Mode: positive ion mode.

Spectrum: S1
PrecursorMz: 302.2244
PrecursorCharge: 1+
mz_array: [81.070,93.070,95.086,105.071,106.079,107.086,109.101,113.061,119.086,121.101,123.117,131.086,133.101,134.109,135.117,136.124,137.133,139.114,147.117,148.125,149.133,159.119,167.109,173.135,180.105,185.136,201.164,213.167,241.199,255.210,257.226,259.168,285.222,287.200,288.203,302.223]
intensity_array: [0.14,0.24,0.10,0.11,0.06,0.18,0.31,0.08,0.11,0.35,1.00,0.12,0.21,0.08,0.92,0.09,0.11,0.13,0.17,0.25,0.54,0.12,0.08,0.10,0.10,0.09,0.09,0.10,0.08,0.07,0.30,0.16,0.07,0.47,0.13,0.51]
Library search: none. Formula candidates: C16H33NO2P+ (90% of fragment height). Fragments with one fitting formula: 149.133 C11H17+, 147.117 C11H15+, 137.133 C10H17+, 135.117 C10H15+, 133.101 C10H13+, 131.086 C10H11+, 123.117 C9H15+, 121.101 C9H13+, 119.086 C9H11+, 109.101 C8H13+, 107.086 C8H11+, 95.086 C7H11+, 93.070 C7H9+, 81.070 C6H9+. Elutes at 5.7 min.

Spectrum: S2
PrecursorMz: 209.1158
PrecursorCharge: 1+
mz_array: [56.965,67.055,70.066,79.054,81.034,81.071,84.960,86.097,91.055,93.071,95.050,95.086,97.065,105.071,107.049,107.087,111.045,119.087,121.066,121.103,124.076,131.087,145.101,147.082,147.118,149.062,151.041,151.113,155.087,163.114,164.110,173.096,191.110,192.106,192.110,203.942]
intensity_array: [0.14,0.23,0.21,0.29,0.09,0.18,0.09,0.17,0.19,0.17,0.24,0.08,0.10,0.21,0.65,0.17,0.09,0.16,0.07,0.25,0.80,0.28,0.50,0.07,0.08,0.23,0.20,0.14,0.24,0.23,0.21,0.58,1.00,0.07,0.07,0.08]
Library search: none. No confident formula. Fragments with one fitting formula: 145.101 C11H13+, 97.065 C6H9O+, 95.086 C7H11+, 86.097 C5H12N+, 81.071 C6H9+, 79.054 C6H7+, 70.066 C4H8N+, 67.055 C5H7+. Elutes at 2.8 min.

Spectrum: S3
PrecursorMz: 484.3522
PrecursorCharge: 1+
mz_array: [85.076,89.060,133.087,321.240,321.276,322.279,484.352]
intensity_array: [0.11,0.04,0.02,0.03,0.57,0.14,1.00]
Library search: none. No confident formula. Fragments with one fitting formula: 89.060 C4H9O2+, 85.076 C4H9N2+. Elutes at 5.7 min.

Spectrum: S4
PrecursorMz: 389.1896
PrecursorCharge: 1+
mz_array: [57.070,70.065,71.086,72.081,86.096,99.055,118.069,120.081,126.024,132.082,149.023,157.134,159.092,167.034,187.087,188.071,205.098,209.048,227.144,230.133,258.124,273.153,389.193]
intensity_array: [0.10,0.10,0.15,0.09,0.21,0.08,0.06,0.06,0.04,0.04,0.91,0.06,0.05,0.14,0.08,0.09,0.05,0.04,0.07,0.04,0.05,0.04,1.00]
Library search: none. Formula candidates: C21H29N2O3S+ (91% of fragment height). Fragments with one fitting formula: 120.081 C8H10N+, 99.055 C4H7N2O+, 86.096 C5H12N+, 72.081 C4H10N+, 71.086 C5H11+, 70.065 C4H8N+, 57.070 C4H9+. Elutes at 2.8 min.

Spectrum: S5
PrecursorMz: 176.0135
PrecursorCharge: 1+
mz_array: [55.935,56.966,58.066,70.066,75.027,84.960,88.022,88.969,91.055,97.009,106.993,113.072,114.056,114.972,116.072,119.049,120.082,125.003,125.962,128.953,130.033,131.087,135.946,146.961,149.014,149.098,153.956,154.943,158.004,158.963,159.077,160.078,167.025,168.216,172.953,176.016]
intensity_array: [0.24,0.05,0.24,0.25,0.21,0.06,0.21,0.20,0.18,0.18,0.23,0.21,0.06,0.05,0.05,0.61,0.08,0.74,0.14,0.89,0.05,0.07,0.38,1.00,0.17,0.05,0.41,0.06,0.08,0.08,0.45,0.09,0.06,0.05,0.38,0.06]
Likely metal adduct ion. Elutes at 1.5 min.

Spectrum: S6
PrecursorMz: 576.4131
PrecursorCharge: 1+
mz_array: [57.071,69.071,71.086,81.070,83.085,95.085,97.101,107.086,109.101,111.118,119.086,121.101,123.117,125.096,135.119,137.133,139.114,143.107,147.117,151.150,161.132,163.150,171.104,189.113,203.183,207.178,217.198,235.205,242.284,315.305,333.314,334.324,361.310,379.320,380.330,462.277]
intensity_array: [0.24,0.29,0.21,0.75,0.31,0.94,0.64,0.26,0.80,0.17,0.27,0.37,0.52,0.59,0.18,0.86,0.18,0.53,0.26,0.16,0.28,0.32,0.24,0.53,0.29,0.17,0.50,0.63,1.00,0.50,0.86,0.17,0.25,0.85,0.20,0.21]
Ion formula probably C30H58NO9+. Elutes at 5.2 min.
Peaks:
  m/z 57.071 C4H9+
  m/z 69.071 C5H9+
  m/z 71.086 C5H11+
  m/z 81.070 C6H9+
  m/z 83.085 C6H11+
  m/z 95.085 C7H11+
  m/z 97.101 C7H13+
  m/z 107.086 C8H11+
  m/z 109.101 C8H13+
  m/z 111.118 C8H15+
  m/z 119.086 C9H11+
  m/z 121.101 C9H13+
  m/z 123.117 C9H15+
  m/z 125.096 C8H13O+
  m/z 137.133 C10H17+
  m/z 143.107 C8H15O2+
  m/z 147.117 C11H15+
  m/z 161.132 C12H17+
  m/z 171.104 C12H13N+•
  m/z 189.113 C9H17O4+
  m/z 235.205 C16H27O+
  m/z 242.284 C16H36N+
  m/z 315.305 C23H39+
  m/z 333.314 C23H41O+
  m/z 379.320 C24H43O3+
  m/z 380.330 C27H42N+

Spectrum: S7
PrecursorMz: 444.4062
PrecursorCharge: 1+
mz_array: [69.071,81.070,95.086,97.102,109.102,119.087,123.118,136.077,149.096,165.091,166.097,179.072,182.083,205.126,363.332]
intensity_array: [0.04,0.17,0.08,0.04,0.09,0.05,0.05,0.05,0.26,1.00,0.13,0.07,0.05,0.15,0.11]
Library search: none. Formula candidates: C26H54NO4+ (75% of fragment height). Fragments with one fitting formula: 123.118 C9H15+, 109.102 C8H13+, 95.086 C7H11+, 81.070 C6H9+. Elutes at 5.5 min.

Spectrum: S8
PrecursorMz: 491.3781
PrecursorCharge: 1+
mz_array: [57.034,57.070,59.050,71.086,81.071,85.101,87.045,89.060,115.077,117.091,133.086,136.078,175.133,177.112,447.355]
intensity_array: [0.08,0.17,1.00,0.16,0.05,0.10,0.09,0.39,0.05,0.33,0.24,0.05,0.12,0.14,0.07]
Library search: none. No confident formula. Fragments with one fitting formula: 115.077 C6H11O2+, 89.060 C4H9O2+, 87.045 C4H7O2+, 85.101 C6H13+, 71.086 C5H11+, 59.050 C3H7O+, 57.070 C4H9+, 57.034 C3H5O+. Elutes at 5.4 min.

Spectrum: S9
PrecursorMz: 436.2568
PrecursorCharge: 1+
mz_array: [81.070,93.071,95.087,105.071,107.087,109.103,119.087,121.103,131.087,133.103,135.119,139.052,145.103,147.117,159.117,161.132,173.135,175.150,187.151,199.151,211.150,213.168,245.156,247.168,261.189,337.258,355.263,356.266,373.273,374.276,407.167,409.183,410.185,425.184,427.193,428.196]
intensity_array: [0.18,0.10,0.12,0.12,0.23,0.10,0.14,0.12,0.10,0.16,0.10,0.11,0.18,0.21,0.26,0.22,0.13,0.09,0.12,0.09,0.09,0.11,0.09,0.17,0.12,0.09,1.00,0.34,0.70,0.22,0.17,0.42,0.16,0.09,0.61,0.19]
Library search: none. No confident formula. Fragments with one fitting formula: 161.132 C12H17+, 159.117 C12H15+, 147.117 C11H15+, 107.087 C8H11+, 95.087 C7H11+, 93.071 C7H9+, 81.070 C6H9+. Elutes at 4.3 min.

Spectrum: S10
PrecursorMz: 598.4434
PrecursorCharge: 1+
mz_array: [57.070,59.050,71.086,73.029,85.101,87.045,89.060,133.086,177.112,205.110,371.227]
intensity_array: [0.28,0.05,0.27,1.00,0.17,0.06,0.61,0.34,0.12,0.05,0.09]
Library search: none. No confident formula. Fragments with one fitting formula: 89.060 C4H9O2+, 87.045 C4H7O2+, 85.101 C6H13+, 73.029 C3H5O2+, 71.086 C5H11+, 57.070 C4H9+. Elutes at 5.7 min.

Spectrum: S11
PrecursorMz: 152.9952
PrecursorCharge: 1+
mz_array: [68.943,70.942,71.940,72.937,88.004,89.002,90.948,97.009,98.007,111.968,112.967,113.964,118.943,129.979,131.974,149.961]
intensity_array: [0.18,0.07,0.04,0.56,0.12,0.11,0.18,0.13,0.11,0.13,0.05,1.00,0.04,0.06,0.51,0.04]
Likely inorganic or metal-containing ion. Elutes at 7.8 min.

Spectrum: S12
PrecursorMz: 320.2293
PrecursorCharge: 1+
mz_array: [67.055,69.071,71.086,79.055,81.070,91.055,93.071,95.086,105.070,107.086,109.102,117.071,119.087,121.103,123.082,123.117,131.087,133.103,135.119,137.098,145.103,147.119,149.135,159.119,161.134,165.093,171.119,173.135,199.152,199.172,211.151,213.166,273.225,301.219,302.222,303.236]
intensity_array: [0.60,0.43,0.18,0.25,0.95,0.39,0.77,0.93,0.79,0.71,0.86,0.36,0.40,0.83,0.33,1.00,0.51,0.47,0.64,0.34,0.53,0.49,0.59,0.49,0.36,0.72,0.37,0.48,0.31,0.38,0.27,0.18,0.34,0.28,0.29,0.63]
The ion is C20H31O3+. What was isolated is the M+1 isotope of that ion. Elutes at 5.1 min.

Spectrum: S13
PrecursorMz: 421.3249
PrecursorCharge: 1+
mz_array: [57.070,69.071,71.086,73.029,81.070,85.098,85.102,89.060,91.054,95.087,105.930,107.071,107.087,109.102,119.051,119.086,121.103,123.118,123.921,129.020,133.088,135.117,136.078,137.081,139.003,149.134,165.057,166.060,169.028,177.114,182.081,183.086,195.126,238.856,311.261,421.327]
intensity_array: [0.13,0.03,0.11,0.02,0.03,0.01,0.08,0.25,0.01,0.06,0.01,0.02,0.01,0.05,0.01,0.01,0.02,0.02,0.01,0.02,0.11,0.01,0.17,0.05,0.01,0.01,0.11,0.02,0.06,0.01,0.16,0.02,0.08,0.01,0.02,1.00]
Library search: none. No confident formula. Fragments with one fitting formula: 135.117 C10H15+, 119.086 C9H11+, 109.102 C8H13+, 107.087 C8H11+, 107.071 C4H11O3+, 95.087 C7H11+, 89.060 C4H9O2+, 85.102 C6H13+, 81.070 C6H9+, 73.029 C3H5O2+, 71.086 C5H11+, 69.071 C5H9+, 57.070 C4H9+. Elutes at 5.5 min.

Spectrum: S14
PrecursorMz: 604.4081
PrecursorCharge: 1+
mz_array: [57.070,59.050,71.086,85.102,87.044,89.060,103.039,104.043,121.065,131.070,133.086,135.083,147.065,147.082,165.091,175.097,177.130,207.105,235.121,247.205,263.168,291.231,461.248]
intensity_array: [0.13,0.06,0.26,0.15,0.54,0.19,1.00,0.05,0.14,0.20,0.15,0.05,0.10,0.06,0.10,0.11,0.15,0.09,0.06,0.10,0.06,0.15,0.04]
Tentatively CCCCCCCCCc1ccc(OCCOCCOCCOCCOCCOCCOCCOCC(=O)O)cc1 or a related isomer (C31H54O10, [M+NH4]+). Elutes at 5.4 min.
Peaks:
  m/z 57.070 C4H9+
  m/z 59.050 C3H7O+
  m/z 71.086 C5H11+
  m/z 85.102 C6H13+
  m/z 87.044 C4H7O2+
  m/z 89.060 C4H9O2+
  m/z 103.039 C4H7O3+
  m/z 121.065 C8H9O+
  m/z 131.070 C6H11O3+
  m/z 133.086 C6H13O3+
  m/z 147.065 C6H11O4+
  m/z 165.091 C10H13O2+
  m/z 175.097 C8H15O4+
  m/z 247.205 C17H27O+
  m/z 291.231 C19H31O2+
Candidates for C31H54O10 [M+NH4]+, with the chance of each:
  CCCCCCCCCc1ccc(OCCOCCOCCOCCOCCOCCOCCOCC(=O)O)cc1: 0.39
  CCC(C)CCC(CC)c1ccc(OCCOCCOCCOCCOCCOCCOCCOCC(=O)O)cc1: 0.05
  CCCCCCC(C)(C)c1ccc(OCCOCCOCCOCCOCCOCCOCCOCC(=O)O)cc1 (in silico): 0.03
  not listed: 0.53

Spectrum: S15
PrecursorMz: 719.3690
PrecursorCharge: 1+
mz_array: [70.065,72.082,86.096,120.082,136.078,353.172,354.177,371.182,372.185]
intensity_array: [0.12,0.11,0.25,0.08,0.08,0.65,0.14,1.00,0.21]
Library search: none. No confident formula. Fragments with one fitting formula: 86.096 C5H12N+, 72.082 C4H10N+, 70.065 C4H8N+. Elutes at 2.9 min.

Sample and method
Sample origin: Mus musculus
Mass spectrometer: Q-Exactive
Preparation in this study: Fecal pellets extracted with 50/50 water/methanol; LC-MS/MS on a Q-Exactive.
Setting: In chamber
Treatment: intermittent hypoxia (IHH)
Extract: 50/50 water/methanol
Genotype: LDLR knockout
Dose: 8 weeks
Latitude and longitude as deposited: 32.84 N, 117.26 W
Material: feces
Cage: 2
Medium: high-fat diet
Time: collection 8
Study: Mouse Fecal Metabolites
